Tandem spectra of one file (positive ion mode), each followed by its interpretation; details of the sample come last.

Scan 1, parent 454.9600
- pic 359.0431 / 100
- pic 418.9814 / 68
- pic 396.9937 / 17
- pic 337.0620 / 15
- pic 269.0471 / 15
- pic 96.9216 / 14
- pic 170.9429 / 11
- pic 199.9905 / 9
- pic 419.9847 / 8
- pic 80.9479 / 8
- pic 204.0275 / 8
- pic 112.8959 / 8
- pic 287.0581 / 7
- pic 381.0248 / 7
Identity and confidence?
Likely inorganic or metal-containing ion. A better scan would help confirm this. tR 0.3 min.

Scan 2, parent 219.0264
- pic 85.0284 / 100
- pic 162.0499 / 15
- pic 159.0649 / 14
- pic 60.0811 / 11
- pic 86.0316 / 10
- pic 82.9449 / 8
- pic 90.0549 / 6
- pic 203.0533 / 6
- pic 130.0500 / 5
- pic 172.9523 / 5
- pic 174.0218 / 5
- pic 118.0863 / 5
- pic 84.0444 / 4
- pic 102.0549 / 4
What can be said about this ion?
By mass alone: 90.0549 C3H8NO2+, 85.0284 C4H5O2+. Possible markers: 85.0284 (the acylcarnitine marker). Formula: undetermined. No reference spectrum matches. tR 0.3 min.

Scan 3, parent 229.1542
- pic 229.1542 / 100 "C11H21N2O3+ (precursor)"
- pic 142.0862 / 15 "C7H12NO2+"
- pic 70.0653 / 8 "C4H8N+ pyrrolinium (proline/pyrrolidine immonium)"
- pic 60.0811 / 4 "C3H10N+ protonated trimethylamine"
- pic 124.0756 / 2 "C7H10NO+"
- pic 58.0654 / 2 "C3H8N+"
- pic 170.0809 / 1 "C8H12NO3+"
- pic 143.0898 / 1
- pic 114.0548 / 1 "C5H8NO2+"
- pic 98.0963 / 1 "C6H12N+"
- pic 179.0222 / 1
Best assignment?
[M]+ of C11H21N2O3, probably Tmap, CC(C(=O)N1CCCC1C(=O)[O-])[N+](C)(C)C. Likely class: Carboxylic acids and derivatives. tR 0.4 min.
Structure candidates for C11H20N2O3 [M]+, most likely first: Tmap, CC(C(=O)N1CCCC1C(=O)[O-])[N+](C)(C)C: 71%; none of these: 29%

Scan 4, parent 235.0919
- pic 102.0549 / 100 "C4H8NO2+"
- pic 160.0602 / 37 "C6H10NO4+"
- pic 132.0655 / 27 "C5H10NO3+"
- pic 235.0920 / 26 "C8H15N2O6+ (precursor)"
- pic 56.0499 / 23 "C3H6N+"
- pic 189.0869 / 19 "C7H13N2O4+"
- pic 132.9872 / 14 "C2HN2O5+"
- pic 217.0817 / 14 "C8H13N2O5+"
- pic 146.0599 / 10
- pic 176.0657 / 8
- pic 103.0581 / 4
- pic 174.1488 / 3
- pic 114.0549 / 3
Best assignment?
[M+H]+ of C8H14N2O6, probably Ethylenediaminetriacetic acid, O=C(O)CNCCN(CC(=O)O)CC(=O)O. Likely class: Carboxylic acids and derivatives. tR 0.4 min.
Structure candidates for C8H14N2O6 [M+H]+, most likely first: Ethylenediaminetriacetic acid, O=C(O)CNCCN(CC(=O)O)CC(=O)O: 70%; none of these: 30%

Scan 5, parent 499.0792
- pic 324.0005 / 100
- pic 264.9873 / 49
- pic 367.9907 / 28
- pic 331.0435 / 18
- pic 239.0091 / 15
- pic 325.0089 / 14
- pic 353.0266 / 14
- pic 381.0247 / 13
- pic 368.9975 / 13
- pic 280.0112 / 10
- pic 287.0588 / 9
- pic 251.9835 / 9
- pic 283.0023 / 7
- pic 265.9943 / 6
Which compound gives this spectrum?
Reads as iron adduct ion (FeC16H29NO11S+). tR 0.4 min.

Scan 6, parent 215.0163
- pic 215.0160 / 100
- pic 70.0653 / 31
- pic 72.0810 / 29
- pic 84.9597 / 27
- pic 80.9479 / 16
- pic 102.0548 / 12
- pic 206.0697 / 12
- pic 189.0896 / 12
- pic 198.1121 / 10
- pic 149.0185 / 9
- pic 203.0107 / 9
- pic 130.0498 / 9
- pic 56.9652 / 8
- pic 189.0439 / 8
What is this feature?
Formula: undetermined. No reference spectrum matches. tR 0.4 min.

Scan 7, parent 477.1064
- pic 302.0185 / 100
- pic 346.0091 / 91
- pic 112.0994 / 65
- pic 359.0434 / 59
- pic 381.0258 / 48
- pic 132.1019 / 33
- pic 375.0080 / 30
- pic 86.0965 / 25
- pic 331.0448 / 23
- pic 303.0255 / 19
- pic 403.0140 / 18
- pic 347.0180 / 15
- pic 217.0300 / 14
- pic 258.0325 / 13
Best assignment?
Reads as iron adduct ion (FeC15H32NO10Cl+). tR 0.4 min.

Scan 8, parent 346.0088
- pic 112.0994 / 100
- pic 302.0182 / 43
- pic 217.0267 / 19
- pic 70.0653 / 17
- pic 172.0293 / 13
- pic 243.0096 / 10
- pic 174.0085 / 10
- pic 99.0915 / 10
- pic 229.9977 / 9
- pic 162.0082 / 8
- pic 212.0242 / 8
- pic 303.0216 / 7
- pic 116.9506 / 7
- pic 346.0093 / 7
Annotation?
Mass differences fit CO2 to 302.0182. By mass alone: 99.0915 C5H11N2+, 70.0653 C4H8N+. Possible markers: 70.0653 (proline immonium). Formula: undetermined. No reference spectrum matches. tR 0.4 min.

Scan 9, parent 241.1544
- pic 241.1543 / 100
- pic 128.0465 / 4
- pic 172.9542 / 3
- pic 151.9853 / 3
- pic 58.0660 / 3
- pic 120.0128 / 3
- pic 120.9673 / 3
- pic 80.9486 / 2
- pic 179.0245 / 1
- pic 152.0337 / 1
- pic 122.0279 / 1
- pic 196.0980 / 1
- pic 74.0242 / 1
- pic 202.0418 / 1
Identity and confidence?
Best ion formula, uncertain: C12H21N2O3+. A better scan would help confirm this. tR 0.4 min.

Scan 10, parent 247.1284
- pic 72.0809 / 100 "C4H10N+"
- pic 118.0862 / 86 "C5H12NO2+"
- pic 84.0444 / 41 "C4H6NO+"
- pic 184.0968 / 28 "C9H14NO3+"
- pic 130.0499 / 19 "C5H8NO3+"
- pic 230.1021 / 18 "C10H16NO5+"
- pic 203.0484 / 15
- pic 160.0603 / 15 "C6H10NO4+"
- pic 132.0656 / 13 "C5H10NO3+"
- pic 116.0705 / 8 "C5H10NO2+"
- pic 80.9479 / 7
- pic 230.1415 / 6
- pic 156.1020 / 5 "C8H14NO2+"
- pic 73.0842 / 5
What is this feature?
Tentatively gamma-glutamylvaline, CC(C)C(NC(=O)CCC(N)C(=O)O)C(=O)O (C10H18N2O5, [M+H]+). Likely class: Carboxylic acids and derivatives. tR 0.4 min.
Structure candidates for C10H18N2O5 [M+H]+, most likely first: gamma-glutamylvaline, CC(C)C(NC(=O)CCC(N)C(=O)O)C(=O)O: 69%; 2-amino-5-[[(1S)-1-carboxybutyl]amino]-5-oxopentanoic acid, CCCC(NC(=O)CCC(N)C(=O)O)C(=O)O: 4%; none of these: 27%

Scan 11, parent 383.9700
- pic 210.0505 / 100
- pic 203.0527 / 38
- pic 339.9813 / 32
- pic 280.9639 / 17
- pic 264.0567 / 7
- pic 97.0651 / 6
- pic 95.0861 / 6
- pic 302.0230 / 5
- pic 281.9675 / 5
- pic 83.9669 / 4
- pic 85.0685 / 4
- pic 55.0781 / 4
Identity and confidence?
Mass differences fit CO2 to 339.9813. By mass alone: 97.0651 C6H9O+, 95.0861 C7H11+. Formula: undetermined. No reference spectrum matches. tR 0.4 min.

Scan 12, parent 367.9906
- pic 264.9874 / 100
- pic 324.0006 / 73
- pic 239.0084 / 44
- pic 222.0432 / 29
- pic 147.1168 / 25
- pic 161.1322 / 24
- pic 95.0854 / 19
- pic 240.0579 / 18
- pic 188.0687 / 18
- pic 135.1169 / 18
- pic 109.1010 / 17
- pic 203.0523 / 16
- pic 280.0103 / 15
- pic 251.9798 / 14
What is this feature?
Likely metal adduct ion. A better scan would help confirm this. tR 0.4 min.

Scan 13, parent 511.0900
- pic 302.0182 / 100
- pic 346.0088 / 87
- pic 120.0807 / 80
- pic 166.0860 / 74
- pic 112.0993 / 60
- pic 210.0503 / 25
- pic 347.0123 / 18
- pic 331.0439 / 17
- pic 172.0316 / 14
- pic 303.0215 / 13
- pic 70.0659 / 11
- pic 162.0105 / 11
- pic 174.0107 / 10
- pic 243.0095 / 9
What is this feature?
By mass alone: 120.0807 C8H10N+, 70.0659 C4H8N+. Possible markers: 120.0807 (phenylalanine immonium). Formula: undetermined. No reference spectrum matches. tR 0.5 min.

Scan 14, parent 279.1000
- pic 150.0583 / 100 "C5H12NO2S+"
- pic 104.0527 / 79 "C4H10NS+"
- pic 221.0183 / 72
- pic 133.0317 / 71 "C5H9O2S+"
- pic 104.1068 / 48 "C5H14NO+"
- pic 84.0444 / 39 "C4H6NO+"
- pic 279.0984 / 26 "C10H19N2O5S+ (precursor)"
- pic 262.1279 / 24
- pic 130.0498 / 22 "C5H8NO3+"
- pic 120.0807 / 19 "C8H10N+"
- pic 204.0436 / 19
- pic 56.0499 / 17 "C3H6N+"
- pic 132.0656 / 16 "C5H10NO3+"
- pic 216.1262 / 13
Identity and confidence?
Tentatively gamma-Glutamylmethionine, CSCCC(NC(=O)CCC(N)C(=O)O)C(=O)O (C10H18N2O5S, [M+H]+). Likely class: Carboxylic acids and derivatives. tR 0.5 min.
Structure candidates for C10H18N2O5S [M+H]+, most likely first: gamma-Glutamylmethionine, CSCCC(NC(=O)CCC(N)C(=O)O)C(=O)O: 65%; none of these: 35%

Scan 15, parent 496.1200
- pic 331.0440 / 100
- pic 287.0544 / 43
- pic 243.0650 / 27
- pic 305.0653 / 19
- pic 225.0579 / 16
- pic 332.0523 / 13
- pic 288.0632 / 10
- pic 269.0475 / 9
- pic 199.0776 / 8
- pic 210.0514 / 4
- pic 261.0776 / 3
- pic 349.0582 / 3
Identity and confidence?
Likely metal adduct ion. tR 0.5 min.

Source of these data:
Species: Homo sapiens
Instrument: Q Exactive
Preparation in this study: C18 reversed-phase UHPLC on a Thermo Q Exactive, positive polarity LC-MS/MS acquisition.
Method: C18 RP-UHPLC, positive mode, Q Exactive
Material: blood plasma
Title: ONR HumanStudy
Keywords: Sleep
MassIVE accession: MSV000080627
